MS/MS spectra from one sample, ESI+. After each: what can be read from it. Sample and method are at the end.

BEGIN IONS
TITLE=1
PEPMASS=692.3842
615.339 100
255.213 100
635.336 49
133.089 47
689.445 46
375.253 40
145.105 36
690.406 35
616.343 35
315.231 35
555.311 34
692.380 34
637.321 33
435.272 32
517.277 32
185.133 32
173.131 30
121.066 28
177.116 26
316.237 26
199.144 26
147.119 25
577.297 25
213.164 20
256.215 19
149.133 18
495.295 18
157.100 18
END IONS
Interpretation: Best ion formula, uncertain: C33H58NO14+. This scan alone may not settle the call. Retention time: 6.1 min.

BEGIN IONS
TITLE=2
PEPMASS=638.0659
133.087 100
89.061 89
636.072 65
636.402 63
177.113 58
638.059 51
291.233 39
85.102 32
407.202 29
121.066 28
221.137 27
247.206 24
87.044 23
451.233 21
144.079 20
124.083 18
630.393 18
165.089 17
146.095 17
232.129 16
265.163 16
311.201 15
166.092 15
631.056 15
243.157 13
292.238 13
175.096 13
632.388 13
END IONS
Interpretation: By mass alone: 89.061 C4H9O2+, 87.044 C4H7O2+, 85.102 C6H13+. Formula: undetermined. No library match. Retention time: 6.1 min.

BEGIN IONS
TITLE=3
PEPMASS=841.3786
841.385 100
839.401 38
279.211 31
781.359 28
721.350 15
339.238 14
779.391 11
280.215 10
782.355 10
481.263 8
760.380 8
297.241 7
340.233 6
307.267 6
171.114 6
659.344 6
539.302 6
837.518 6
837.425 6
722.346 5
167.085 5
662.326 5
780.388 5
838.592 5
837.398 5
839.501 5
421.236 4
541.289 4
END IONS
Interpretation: Best ion formula, uncertain: C39H62NaO18+. This ion alone may not settle the call. Retention time: 6.0 min.

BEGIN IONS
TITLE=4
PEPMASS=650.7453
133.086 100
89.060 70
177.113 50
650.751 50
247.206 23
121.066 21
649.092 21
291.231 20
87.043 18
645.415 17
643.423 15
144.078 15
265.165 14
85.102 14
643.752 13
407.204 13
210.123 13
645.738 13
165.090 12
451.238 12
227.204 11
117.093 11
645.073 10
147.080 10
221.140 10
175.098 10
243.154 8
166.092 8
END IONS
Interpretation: By mass alone: 89.060 C4H9O2+, 87.043 C4H7O2+, 85.102 C6H13+. Formula: undetermined. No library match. Retention time: 6.1 min.

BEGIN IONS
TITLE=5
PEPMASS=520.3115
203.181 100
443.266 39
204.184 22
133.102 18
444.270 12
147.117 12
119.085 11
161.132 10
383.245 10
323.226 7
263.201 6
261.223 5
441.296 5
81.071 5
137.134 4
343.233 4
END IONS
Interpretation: Ion formula C25H46NO10+; adduct and structure open. This scan alone may not settle the call. Retention time: 6.1 min.

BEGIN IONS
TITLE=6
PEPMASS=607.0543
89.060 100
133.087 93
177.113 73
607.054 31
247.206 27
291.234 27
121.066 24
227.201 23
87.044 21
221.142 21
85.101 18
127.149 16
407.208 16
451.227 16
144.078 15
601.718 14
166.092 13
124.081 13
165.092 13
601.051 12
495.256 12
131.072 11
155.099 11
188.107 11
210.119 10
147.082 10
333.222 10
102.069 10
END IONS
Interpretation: By mass alone: 165.092 C10H13O2+, 127.149 C9H19+, 89.060 C4H9O2+, 87.044 C4H7O2+, 85.101 C6H13+. Formula: undetermined. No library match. Retention time: 6.1 min.

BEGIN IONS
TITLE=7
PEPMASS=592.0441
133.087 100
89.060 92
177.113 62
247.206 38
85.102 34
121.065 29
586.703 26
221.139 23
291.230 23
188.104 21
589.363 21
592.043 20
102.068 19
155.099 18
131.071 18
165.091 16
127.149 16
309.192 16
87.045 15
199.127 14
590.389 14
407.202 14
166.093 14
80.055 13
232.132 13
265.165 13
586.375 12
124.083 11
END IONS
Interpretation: By mass alone: 131.071 C6H11O3+, 121.065 C8H9O+, 89.060 C4H9O2+, 87.045 C4H7O2+, 85.102 C6H13+. Formula: undetermined. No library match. Retention time: 6.1 min.

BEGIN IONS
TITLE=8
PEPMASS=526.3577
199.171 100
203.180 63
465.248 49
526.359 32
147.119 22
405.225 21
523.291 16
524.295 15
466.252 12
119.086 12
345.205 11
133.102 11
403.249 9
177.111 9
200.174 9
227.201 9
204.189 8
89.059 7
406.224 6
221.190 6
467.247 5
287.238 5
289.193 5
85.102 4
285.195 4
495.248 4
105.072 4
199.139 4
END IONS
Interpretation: By mass alone: 119.086 C9H11+, 89.059 C4H9O2+. Formula: undetermined. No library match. Retention time: 6.1 min.

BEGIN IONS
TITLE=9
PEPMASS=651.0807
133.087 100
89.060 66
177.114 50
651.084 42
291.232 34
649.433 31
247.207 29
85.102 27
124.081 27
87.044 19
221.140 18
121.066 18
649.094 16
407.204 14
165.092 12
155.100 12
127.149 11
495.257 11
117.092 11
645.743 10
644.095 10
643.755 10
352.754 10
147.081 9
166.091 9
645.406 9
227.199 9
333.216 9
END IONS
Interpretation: By mass alone: 117.092 C6H13O2+, 89.060 C4H9O2+, 87.044 C4H7O2+, 85.102 C6H13+. Formula: undetermined. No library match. Retention time: 6.1 min.

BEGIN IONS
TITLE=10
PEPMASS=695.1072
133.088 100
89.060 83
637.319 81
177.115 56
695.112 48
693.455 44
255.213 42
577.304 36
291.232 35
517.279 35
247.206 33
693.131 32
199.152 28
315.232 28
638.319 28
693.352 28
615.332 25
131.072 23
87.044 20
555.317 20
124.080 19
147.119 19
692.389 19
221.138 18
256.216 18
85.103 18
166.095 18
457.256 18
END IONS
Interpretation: By mass alone: 89.060 C4H9O2+, 87.044 C4H7O2+. Formula: undetermined. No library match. Retention time: 6.1 min.

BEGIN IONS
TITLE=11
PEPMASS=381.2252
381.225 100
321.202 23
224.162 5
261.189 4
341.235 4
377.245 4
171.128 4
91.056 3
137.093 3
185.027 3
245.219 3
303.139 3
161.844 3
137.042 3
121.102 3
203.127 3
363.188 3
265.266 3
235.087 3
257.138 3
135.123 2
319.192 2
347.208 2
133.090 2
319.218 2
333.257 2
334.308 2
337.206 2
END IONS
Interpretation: Best ion formula, uncertain: C19H34NaO6+. This scan alone may not settle the call. Retention time: 6.1 min.

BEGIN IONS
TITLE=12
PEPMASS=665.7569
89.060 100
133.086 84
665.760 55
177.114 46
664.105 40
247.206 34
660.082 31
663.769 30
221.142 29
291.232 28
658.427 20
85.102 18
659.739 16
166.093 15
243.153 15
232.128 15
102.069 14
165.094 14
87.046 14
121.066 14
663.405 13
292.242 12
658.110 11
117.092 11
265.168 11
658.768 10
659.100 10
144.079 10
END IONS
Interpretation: By mass alone: 89.060 C4H9O2+. Formula: undetermined. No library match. Retention time: 6.1 min.

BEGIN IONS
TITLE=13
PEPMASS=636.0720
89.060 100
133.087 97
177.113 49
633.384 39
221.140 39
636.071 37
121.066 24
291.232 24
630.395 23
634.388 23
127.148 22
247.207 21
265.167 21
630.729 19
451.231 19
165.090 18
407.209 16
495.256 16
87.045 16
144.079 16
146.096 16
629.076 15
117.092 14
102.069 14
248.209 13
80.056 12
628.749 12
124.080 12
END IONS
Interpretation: By mass alone: 146.096 C10H12N+, 127.148 C9H19+, 121.066 C8H9O+, 89.060 C4H9O2+. Formula: undetermined. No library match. Retention time: 6.1 min.

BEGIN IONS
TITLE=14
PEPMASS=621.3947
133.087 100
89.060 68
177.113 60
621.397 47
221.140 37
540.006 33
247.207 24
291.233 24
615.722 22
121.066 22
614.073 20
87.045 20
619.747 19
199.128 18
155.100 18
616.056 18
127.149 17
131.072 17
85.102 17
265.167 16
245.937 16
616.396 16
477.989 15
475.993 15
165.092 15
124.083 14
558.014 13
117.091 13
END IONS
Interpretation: By mass alone: 89.060 C4H9O2+. Formula: undetermined. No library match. Retention time: 6.1 min.

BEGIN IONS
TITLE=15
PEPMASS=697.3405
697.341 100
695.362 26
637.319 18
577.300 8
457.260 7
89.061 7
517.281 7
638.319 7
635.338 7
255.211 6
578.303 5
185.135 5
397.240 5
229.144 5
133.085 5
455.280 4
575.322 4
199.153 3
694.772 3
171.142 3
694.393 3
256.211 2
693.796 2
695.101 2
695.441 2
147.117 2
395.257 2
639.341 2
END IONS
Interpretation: Best ion formula, uncertain: C33H54NaO14+. This scan alone may not settle the call. Retention time: 6.1 min.

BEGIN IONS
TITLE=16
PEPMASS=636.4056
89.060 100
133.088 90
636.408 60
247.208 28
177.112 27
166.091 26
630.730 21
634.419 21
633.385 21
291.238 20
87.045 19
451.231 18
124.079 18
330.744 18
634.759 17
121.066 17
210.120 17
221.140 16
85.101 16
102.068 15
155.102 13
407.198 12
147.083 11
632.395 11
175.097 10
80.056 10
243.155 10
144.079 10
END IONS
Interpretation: By mass alone: 89.060 C4H9O2+, 85.101 C6H13+. Formula: undetermined. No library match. Retention time: 6.1 min.

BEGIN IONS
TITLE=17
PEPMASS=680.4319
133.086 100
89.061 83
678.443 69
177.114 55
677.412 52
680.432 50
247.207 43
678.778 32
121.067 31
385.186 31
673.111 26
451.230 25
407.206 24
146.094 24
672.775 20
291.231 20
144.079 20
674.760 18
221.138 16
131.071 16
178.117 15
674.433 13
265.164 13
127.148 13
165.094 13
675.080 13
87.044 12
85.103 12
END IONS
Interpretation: By mass alone: 131.071 C6H11O3+, 127.148 C9H19+, 87.044 C4H7O2+. Formula: undetermined. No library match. Retention time: 6.1 min.

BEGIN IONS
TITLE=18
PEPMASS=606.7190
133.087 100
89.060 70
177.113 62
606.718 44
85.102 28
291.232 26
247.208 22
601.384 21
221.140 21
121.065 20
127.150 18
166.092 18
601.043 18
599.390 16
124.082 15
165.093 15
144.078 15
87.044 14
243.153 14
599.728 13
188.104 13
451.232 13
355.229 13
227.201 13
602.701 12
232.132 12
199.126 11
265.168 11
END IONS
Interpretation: By mass alone: 121.065 C8H9O+, 89.060 C4H9O2+, 87.044 C4H7O2+, 85.102 C6H13+. Formula: undetermined. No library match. Retention time: 6.1 min.

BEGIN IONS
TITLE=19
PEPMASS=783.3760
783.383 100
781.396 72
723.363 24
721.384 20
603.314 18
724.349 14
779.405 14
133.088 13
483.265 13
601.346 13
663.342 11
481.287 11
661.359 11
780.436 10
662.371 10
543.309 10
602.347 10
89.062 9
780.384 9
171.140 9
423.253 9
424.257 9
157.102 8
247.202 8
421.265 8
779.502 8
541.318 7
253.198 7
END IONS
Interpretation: Precursor loses C6H12O6 to 603.314. Formula: undetermined. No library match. Retention time: 6.1 min.

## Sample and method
Organism or sample type: Homo sapiens
Mass spectrometer: maXis impact HD
Run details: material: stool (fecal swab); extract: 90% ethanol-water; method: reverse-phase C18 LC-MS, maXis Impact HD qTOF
Title: American Gut Phase 1 - Metabolomics
Repository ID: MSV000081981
